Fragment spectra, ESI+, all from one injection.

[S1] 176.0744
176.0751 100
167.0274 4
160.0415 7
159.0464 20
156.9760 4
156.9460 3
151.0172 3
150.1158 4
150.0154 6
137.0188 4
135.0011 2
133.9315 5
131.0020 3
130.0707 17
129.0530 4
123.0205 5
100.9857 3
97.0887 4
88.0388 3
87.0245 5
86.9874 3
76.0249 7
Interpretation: Tentative composition C7H14NO2S+. A better scan would help confirm this. RT 1.5 min.

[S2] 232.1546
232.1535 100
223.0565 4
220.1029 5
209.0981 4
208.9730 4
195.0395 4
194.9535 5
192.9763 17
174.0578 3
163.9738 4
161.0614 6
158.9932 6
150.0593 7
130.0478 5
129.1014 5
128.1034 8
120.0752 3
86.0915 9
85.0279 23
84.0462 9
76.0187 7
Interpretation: Tentative composition C11H22NO4+. RT 1.5 min.

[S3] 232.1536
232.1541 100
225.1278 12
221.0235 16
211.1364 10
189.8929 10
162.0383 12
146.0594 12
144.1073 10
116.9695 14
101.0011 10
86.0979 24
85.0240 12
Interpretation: The ion is C11H22NO4+. A better scan would help confirm this. RT 1.5 min.

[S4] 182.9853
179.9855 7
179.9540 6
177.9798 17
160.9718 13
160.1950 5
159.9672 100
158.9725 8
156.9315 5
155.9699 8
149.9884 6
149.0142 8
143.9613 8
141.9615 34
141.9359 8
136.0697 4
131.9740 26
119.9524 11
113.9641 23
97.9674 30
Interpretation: Likely inorganic or metal-containing ion. Estimated probability 0.80. RT 1.5 min.

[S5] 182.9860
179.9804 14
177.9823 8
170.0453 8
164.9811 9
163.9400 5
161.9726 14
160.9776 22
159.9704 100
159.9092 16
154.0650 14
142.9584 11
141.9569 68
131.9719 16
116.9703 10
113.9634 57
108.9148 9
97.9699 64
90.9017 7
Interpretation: Likely inorganic or metal-containing ion. Estimated probability 0.80. RT 1.5 min.

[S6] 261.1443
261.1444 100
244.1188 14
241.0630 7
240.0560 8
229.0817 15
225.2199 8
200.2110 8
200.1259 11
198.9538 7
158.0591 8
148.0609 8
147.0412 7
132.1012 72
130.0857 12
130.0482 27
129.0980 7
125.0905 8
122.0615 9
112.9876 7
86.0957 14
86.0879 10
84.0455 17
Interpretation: Ion C11H21N2O5+, likely [M+H]+ of C11H20N2O5; structure open. RT 1.5 min.

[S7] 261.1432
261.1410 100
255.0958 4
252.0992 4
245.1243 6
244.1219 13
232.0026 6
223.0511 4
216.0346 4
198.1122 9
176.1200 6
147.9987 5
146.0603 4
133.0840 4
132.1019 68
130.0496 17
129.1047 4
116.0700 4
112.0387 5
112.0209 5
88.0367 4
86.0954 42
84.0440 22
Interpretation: Low-mass fragments fit 132.1019 C6H14NO2+, 130.0496 C5H8NO3+, 112.0387 C5H6NO2+, 84.0440 C4H6NO+. Possible markers: 84.0440 (glutamate or glutamine fragment). No confident formula. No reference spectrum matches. RT 1.6 min.

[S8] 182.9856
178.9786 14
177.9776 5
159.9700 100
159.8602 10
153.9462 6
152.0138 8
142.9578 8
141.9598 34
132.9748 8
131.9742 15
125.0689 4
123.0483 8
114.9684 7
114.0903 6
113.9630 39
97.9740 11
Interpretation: Likely inorganic or metal-containing ion. Estimated probability 0.80. RT 1.6 min.

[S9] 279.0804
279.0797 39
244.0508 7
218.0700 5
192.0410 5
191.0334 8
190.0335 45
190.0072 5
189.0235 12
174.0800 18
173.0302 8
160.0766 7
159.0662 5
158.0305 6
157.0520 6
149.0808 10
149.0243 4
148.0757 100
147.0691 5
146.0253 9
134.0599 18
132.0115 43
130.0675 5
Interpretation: Ion C13H15N2O3S+, likely [M+H]+ of C13H14N2O3S; structure open. A better scan would help confirm this. Estimated probability 0.71. RT 1.6 min.
Annotated peaks: 279.0797: precursor; 189.0235: C10H7NOS+•; 160.0766: C10H10NO+ (C3H5NO2S lost); 149.0243: C8H5O3+ (C5H10N2S lost); 148.0757: C9H10NO+ (C4H5NO2S lost); 134.0599: C8H8NO+ (C5H7NO2S lost); 132.0115: C4H6NO2S+ (C9H9NO lost)
Possible structures for C13H14N2O3S [M+H]+ (probability): 36% O=C(O)C1CSC(Cc2c[nH]c3ccc(O)cc23)N1; 64% none of these

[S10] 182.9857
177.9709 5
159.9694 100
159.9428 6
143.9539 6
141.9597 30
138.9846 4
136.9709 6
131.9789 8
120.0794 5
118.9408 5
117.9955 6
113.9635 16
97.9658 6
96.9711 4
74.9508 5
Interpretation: Likely inorganic or metal-containing ion. Estimated probability 0.80. RT 1.6 min.

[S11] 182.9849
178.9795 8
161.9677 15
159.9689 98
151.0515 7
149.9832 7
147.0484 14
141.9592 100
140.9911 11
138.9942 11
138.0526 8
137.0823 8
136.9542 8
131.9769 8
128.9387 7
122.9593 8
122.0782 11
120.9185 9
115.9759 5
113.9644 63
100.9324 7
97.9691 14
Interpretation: Likely inorganic or metal-containing ion. Estimated probability 0.80. RT 1.6 min.

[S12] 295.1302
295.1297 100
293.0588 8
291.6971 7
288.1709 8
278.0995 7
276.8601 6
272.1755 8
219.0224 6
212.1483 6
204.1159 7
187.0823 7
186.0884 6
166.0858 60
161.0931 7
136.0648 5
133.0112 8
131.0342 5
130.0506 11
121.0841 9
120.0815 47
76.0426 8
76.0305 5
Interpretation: [M+H]+ of C14H18N2O5; best candidate, uncertain: Glutamylphenylalanine, NC(CCC(=O)NC(Cc1ccccc1)C(=O)O)C(=O)O. Likely class: Carboxylic acids and derivatives. A better scan would help confirm this. Estimated probability 0.50. RT 1.7 min.
Annotated peaks: 166.0858: C9H12NO2+ (C5H7NO3 lost); 131.0342: C5H7O4+ (C9H12N2O lost); 130.0506: C5H8NO3+ (C9H11NO2 lost); 120.0815: C8H10N+ (C6H9NO5 lost)
Possible structures for C14H18N2O5 [M+H]+ (probability): 50% Glutamylphenylalanine, NC(CCC(=O)NC(Cc1ccccc1)C(=O)O)C(=O)O; 50% none of these

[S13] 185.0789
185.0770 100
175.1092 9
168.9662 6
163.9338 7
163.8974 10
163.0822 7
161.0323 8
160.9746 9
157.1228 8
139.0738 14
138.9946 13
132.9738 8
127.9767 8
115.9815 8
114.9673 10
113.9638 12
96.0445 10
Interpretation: Tentative composition C7H14NaO4+. This ion alone may not settle the call. RT 1.7 min.

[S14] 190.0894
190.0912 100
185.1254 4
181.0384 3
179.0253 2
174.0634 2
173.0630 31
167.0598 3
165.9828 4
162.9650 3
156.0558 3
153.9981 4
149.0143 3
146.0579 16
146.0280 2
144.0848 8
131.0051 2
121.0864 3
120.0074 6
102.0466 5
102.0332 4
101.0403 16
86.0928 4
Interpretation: Precursor loses NH3 to 173.0630, CH2O2 to 144.0848. No confident formula. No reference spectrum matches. RT 1.7 min.

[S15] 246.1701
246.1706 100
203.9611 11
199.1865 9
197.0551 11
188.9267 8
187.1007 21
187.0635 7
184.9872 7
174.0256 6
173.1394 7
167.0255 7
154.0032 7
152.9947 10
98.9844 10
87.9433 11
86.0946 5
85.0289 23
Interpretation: Tentative composition C12H24NO4+. RT 1.7 min.

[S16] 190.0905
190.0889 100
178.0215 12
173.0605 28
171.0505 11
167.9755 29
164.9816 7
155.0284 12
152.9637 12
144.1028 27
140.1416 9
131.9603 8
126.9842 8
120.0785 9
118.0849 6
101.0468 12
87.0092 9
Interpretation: Tentative composition C8H16NO2S+. A better scan would help confirm this. RT 1.7 min.

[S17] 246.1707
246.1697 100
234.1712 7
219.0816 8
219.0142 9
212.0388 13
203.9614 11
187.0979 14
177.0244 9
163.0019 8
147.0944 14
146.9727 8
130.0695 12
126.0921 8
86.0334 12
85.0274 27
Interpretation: Tentative composition C12H24NO4+. A better scan would help confirm this. RT 1.7 min.

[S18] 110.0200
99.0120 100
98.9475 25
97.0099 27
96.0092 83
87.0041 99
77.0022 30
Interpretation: Probably not a sample metabolite as such: magnesium adduct ion, MgC2H4N3O+. A better scan would help confirm this. Estimated probability 0.90. RT 1.9 min.

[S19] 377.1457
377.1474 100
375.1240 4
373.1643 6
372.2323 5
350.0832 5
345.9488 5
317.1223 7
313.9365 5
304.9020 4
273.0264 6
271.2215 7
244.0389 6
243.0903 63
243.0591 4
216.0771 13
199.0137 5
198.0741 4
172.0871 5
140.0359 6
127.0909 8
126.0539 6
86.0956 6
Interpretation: The ion is C17H21N4O6+. RT 2.0 min.

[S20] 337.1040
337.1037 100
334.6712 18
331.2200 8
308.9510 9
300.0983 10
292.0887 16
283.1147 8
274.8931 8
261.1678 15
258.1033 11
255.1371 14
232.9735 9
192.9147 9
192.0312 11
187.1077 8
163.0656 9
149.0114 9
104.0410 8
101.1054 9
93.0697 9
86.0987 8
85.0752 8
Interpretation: Low-mass fragments fit 93.0697 C7H9+. No confident formula. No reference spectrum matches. RT 2.0 min.

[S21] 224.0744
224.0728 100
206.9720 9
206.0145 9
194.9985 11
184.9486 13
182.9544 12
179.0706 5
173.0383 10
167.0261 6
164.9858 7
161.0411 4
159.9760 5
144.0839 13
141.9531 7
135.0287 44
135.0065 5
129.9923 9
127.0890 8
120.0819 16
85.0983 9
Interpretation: Tentative composition C11H14NO2S+. This spectrum alone may not be enough to confirm it. RT 2.1 min.

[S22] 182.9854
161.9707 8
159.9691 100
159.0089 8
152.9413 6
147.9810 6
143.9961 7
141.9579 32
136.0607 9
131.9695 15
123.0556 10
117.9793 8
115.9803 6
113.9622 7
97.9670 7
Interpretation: Likely inorganic or metal-containing ion. Estimated probability 0.80. RT 2.1 min.

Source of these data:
Source: Mus musculus
MS platform: maXis
Study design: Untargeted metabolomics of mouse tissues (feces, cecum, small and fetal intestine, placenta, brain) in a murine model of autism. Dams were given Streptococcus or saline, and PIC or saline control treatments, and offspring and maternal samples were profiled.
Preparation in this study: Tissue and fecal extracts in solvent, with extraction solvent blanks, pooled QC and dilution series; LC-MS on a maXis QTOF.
This injection: material: small intestine; treatment: control with PIC
Data set: CalTech murine model autism study
Keywords: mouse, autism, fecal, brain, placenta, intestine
